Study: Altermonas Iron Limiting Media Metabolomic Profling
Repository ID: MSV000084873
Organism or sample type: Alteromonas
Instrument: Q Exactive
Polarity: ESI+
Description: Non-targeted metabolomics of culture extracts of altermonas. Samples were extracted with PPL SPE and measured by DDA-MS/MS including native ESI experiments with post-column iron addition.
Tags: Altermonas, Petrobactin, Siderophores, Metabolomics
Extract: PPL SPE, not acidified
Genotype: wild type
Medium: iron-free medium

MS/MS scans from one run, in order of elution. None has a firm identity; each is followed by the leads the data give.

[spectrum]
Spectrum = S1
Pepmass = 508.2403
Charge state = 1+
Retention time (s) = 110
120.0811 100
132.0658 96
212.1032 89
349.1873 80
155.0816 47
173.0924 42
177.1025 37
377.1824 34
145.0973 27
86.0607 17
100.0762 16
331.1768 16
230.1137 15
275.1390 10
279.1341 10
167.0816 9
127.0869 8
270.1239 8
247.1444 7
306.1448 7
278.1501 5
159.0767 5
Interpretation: Small ions: 173.0924 C7H13N2O3+, 167.0816 C8H11N2O2+, 159.0767 C6H11N2O3+, 155.0816 C7H11N2O2+, 145.0973 C6H13N2O2+, 132.0658 C5H10NO3+, 127.0869 C6H11N2O+, 120.0811 C8H10N+, 100.0762 C5H10NO+, 86.0607 C4H8NO+. Ranked ion formulas (unconfirmed): C23H34N5O8+, score 0.20.

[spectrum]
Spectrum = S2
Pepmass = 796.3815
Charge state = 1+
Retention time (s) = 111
454.2306 100
187.1080 74 = C8H15N2O3+
155.0816 51 = C7H11N2O2+
127.0869 43 = C6H11N2O+
796.3857 36 = precursor
357.1771 36
286.1400 33 = C12H20N3O5+
171.0766 30 = C7H11N2O3+
129.1025 30 = C6H13N2O+
511.2518 25
268.1292 22 = C12H18N3O4+
244.1295 18 = C10H18N3O4+
229.1182 18 = C10H17N2O4+
86.0607 17 = C4H8NO+
456.2087 16
399.1881 14
266.1140 13 = C12H16N3O4+
157.0973 12 = C7H13N2O2+
189.0872 12 = C7H13N2O4+
610.2829 10 = C26H40N7O10+
116.0711 10 = C5H10NO2+
211.1078 9 = C10H15N2O3+
Interpretation: Best ion formula, uncertain: C34H54N9O13+. Confidence 0.59.

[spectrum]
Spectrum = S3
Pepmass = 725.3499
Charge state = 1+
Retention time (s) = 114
383.1929 100
286.1400 65 = C12H20N3O5+
127.0869 40 = C6H11N2O+
155.0817 37 = C7H11N2O2+
725.3473 34 = precursor
171.0766 30 = C7H11N2O3+
116.0710 30 = C5H10NO2+
129.1026 25 = C6H13N2O+
173.0923 25 = C7H13N2O3+
440.2145 24
86.0607 18 = C4H8NO+
268.1298 16 = C12H18N3O4+
414.2000 14 = C17H28N5O7+
244.1294 10 = C10H18N3O4+
157.0975 10 = C7H13N2O2+
325.1509 9
143.0815 9 = C6H11N2O2+
211.1079 8 = C10H15N2O3+
142.0499 8 = C6H8NO3+
266.1145 7
610.2836 7 = C26H40N7O10+
569.2554 5
Interpretation: Best ion formula, uncertain: C31H49N8O12+. Another ion of the same compound would help confirm this. Confidence 0.51.

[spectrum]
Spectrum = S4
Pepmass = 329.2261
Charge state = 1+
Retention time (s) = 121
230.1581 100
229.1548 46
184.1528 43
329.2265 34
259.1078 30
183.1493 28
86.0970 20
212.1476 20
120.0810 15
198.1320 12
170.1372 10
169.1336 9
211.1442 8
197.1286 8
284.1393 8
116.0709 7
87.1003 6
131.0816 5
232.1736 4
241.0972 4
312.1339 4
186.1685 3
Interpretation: The ion is C16H30N3O4+. The selected precursor is its M+1 isotope peak.

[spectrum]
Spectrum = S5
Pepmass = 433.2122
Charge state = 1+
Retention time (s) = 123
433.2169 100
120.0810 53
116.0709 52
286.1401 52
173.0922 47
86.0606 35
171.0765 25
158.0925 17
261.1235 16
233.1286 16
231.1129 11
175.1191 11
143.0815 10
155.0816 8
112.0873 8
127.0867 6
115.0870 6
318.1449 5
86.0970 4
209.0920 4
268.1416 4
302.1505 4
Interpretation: Ranked ion formulas (unconfirmed): C18H33N4O6S+, score 0.53. Top candidate: [M+H]+ of C18H32N4O6S. Under C18H33N4O6S+: assigned ions: 318.1449 C16H20N3O4+, 302.1505 C16H20N3O3+, 286.1401 C12H20N3O5+, 233.1286 C13H17N2O2+, 231.1129 C13H15N2O2+, 209.0920 C10H13N2O3+, 175.1191 C6H15N4O2+, 173.0922 C7H13N2O3+, 171.0765 C7H11N2O3+, 158.0925 C6H12N3O2+, 155.0816 C7H11N2O2+, 143.0815 C6H11N2O2+, 127.0867 C6H11N2O+, 120.0810 C8H10N+, 116.0709 C5H10NO2+, 115.0870 C5H11N2O+, 112.0873 C5H10N3+, 86.0970 C5H12N+, 86.0606 C4H8NO+.

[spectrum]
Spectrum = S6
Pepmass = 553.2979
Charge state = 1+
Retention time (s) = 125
127.0868 100 = C6H11N2O+
155.0816 91 = C7H11N2O2+
229.1185 84 = C10H17N2O4+
553.2985 53 = precursor
286.1399 34 = C12H20N3O5+
229.1532 20
383.1926 17 = C17H27N4O6+
132.0657 16 = C5H10NO3+
86.0607 10 = C4H8NO+
250.1552 10 = C13H20N3O2+
86.0970 9 = C5H12N+
399.2239 9 = C18H31N4O6+
183.1493 9 = C10H19N2O+
171.0765 9 = C7H11N2O3+
422.2435 6
268.1296 6 = C12H18N3O4+
325.1506 6 = C14H21N4O5+
325.1876 6 = C15H25N4O4+
268.1657 5 = C13H22N3O3+
212.1031 5 = C9H14N3O3+
116.0710 5 = C5H10NO2+
250.1188 4
Interpretation: Likely formula C25H40N6O8 ([M+H]+, ion C25H41N6O8+). Confidence 0.81.

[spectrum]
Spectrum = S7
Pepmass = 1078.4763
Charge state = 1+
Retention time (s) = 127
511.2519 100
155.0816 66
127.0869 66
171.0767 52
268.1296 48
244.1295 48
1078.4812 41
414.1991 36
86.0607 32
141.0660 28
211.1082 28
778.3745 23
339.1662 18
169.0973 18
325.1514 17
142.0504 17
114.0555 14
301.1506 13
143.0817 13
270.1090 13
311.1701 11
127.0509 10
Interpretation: Small ions: 171.0767 C7H11N2O3+, 169.0973 C8H13N2O2+, 155.0816 C7H11N2O2+, 143.0817 C6H11N2O2+, 142.0504 C6H8NO3+, 141.0660 C6H9N2O2+, 127.0869 C6H11N2O+, 127.0509 C5H7N2O2+, 114.0555 C5H8NO2+, 86.0607 C4H8NO+.

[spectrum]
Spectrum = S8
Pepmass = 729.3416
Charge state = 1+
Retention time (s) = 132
318.1297 100 = C12H20N3O7+
86.0607 53 = C4H8NO+
195.1494 50 = C11H19N2O+
384.2244 46
412.2197 45
171.0765 42 = C7H11N2O3+
729.3418 36 = precursor
394.2092 27
224.1031 25 = C10H14N3O3+
143.0816 23 = C6H11N2O2+
127.0869 20 = C6H11N2O+
86.0971 19 = C5H12N+
242.1136 17 = C10H16N3O4+
223.1442 17 = C12H19N2O2+
205.0821 16 = C7H13N2O5+
366.2139 15
155.0816 13 = C7H11N2O2+
299.1352 11
281.1245 11
310.1762 9 = C15H24N3O4+
167.0816 9 = C8H11N2O2+
297.1559 9
Interpretation: Best ion formula, uncertain: C30H49N8O13+. Confidence 0.59.

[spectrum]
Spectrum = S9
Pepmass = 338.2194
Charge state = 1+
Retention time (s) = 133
338.2188 100 = precursor
112.0873 25 = C5H10N3+
193.1451 10 = C10H17N4+
221.1400 6
128.0820 3 = C5H10N3O+
279.1705 3 = C15H23N2O3+
136.1122 3 = C9H14N+
195.1608 2 = C10H19N4+
211.1442 2 = C11H19N2O2+
227.1391 2 = C11H19N2O3+
233.1651 2 = C14H21N2O+
178.1339 2 = C10H16N3+
134.0966 2 = C9H12N+
204.1133 2 = C11H14N3O+
183.1494 1 = C10H19N2O+
321.1939 1
135.0999 1
161.0711 1 = C9H9N2O+
162.0914 1 = C10H12NO+
176.1184 1 = C10H14N3+
235.1806 1 = C14H23N2O+
179.1181 1 = C10H15N2O+
Interpretation: Likely formula C16H27N5O3 ([M+H]+, ion C16H28N5O3+). Confidence 0.81.
Candidates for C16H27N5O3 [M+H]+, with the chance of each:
  10% CC(C)C(NC(=O)C1CCCC(C2=CCN(C(=N)N)C2)N1)C(=O)O (in silico)
  90% none of these

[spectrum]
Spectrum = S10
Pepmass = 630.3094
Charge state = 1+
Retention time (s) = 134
260.1241 100 = C10H18N3O5+
86.0606 38 = C4H8NO+
171.0764 25 = C7H11N2O3+
183.0765 25 = C8H11N2O3+
86.0970 23 = C5H12N+
212.1030 13 = C9H14N3O3+
258.1086 12 = C10H16N3O5+
143.0816 12 = C6H11N2O2+
343.1974 7
371.1930 5
143.1179 4 = C7H15N2O+
325.1869 4
155.0815 4
147.0765 4
173.0922 3
201.0872 3
240.0978 3
Interpretation: Likely formula C26H43N7O11 ([M+H]+, ion C26H44N7O11+). Confidence 0.81.

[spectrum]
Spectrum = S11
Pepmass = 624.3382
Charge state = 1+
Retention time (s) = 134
454.2299 100 = C20H32N5O7+
187.1078 48 = C8H15N2O3+
624.3364 32 = precursor
357.1769 29 = C15H25N4O6+
127.0868 21 = C6H11N2O+
155.0816 21 = C7H11N2O2+
268.1296 12 = C12H18N3O4+
86.0606 10 = C4H8NO+
244.1293 10 = C10H18N3O4+
171.0765 9 = C7H11N2O3+
511.2511 9 = C22H35N6O8+
86.0970 8 = C5H12N+
438.2357 8 = C20H32N5O6+
211.1079 7 = C10H15N2O3+
142.0499 5 = C6H8NO3+
268.1656 5 = C13H22N3O3+
325.1508 5
286.1397 3
171.1129 3
143.0816 3
381.2128 3
Interpretation: Likely formula C28H45N7O9 ([M+H]+, ion C28H46N7O9+). Confidence 0.71.

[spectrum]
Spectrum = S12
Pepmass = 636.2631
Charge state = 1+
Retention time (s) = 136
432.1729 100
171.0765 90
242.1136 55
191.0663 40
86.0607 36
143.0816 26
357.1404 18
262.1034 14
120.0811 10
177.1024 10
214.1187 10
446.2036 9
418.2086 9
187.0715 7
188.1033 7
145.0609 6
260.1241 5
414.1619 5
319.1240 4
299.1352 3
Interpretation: Small ions: 171.0765 C7H11N2O3+, 145.0609 C5H9N2O3+, 143.0816 C6H11N2O2+, 120.0811 C8H10N+, 86.0607 C4H8NO+.

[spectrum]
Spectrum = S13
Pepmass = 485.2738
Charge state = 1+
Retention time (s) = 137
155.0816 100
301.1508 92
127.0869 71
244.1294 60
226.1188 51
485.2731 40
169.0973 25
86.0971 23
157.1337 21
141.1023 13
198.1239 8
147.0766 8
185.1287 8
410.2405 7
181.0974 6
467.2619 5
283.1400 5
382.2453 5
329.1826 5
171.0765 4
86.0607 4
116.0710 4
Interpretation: Small ions: 169.0973 C8H13N2O2+, 157.1337 C8H17N2O+, 155.0816 C7H11N2O2+, 147.0766 C5H11N2O3+, 141.1023 C7H13N2O+, 127.0869 C6H11N2O+, 86.0971 C5H12N+. Ranked ion formulas (unconfirmed): C24H38N4NaO5+, score 0.19.

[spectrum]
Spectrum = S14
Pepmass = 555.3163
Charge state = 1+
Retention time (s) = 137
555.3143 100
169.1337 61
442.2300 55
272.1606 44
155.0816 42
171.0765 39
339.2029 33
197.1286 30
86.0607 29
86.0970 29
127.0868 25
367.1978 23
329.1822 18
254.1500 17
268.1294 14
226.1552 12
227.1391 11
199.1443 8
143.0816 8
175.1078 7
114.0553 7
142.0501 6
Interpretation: Small ions: 171.0765 C7H11N2O3+, 169.1337 C9H17N2O+, 155.0816 C7H11N2O2+, 143.0816 C6H11N2O2+, 142.0501 C6H8NO3+, 127.0868 C6H11N2O+, 114.0553 C5H8NO2+, 86.0970 C5H12N+, 86.0607 C4H8NO+.

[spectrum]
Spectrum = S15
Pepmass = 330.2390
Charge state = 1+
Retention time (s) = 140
86.0971 100 = C5H12N+
185.1650 88 = C10H21N2O+
213.1599 39 = C11H21N2O2+
217.1550 9 = C10H21N2O3+
231.1707 7 = C11H23N2O3+
Interpretation: [M+H]+ of C16H31N3O4; a weak lead is Ile-Val-Val, CCC(C)C(N)C(=O)NC(C(=O)NC(C(=O)O)C(C)C)C(C)C or something close to it. Confidence 0.52.
Candidates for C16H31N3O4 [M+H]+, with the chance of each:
  13% Ile-Val-Val, CCC(C)C(N)C(=O)NC(C(=O)NC(C(=O)O)C(C)C)C(C)C
  13% Leu-Val-Val, CC(C)CC(N)C(=O)NC(C(=O)NC(C(=O)O)C(C)C)C(C)C
  3% Val-Leu-Val, CC(C)CC(NC(=O)C(N)C(C)C)C(=O)NC(C(=O)O)C(C)C
  71% none of these
